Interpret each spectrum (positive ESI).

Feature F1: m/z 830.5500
s (over 30%): 184.074 [C5H15NO4P+]. m (10 to 30%): 573.483, 185.076. w (up to 10%): 574.494, 313.276 [C19H37O3+].
Call: Ion formula probably C44H81NO11P+. Likely class: Glycerophospholipids. Retention 6.9 min.

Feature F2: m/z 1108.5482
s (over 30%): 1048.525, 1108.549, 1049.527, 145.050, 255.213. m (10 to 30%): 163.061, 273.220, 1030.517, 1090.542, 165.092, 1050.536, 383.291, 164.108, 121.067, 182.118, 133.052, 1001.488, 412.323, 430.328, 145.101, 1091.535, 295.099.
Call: Precursor loses NH3 to 1091.535, H2O to 1090.542, C6H6 to 1030.517. Retention 3.2 min.

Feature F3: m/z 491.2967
s (over 30%): 147.045 [C9H7O2+], 327.254 [C19H35O4+]. m (10 to 30%): 165.056 [C9H9O3+]. w (up to 10%): 235.205, 309.243 [C19H33O3+], 328.254, 121.099, 148.048, 161.132, 135.118 [C10H15+], 217.195 [C16H25+], 149.053, 179.143.
Call: C28H43O7+; most likely C28H42O7 as [M+H]+. No structure assigned. Retention 4.9 min.

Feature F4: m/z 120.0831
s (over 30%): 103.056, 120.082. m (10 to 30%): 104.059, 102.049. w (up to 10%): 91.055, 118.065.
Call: By mass alone: 103.056 C8H7+, 91.055 C7H7+. Retention 0.5 min.

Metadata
Organism or sample type: Solanum lycopersicum
Mass spectrometer: maXis
Preparation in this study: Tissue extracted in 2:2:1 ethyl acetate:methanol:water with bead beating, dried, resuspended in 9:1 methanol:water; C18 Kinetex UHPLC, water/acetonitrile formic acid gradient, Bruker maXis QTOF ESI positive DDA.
Method: maXis QTOF, C18, positive mode
Study: 3D Nightshade MaXis
Accession: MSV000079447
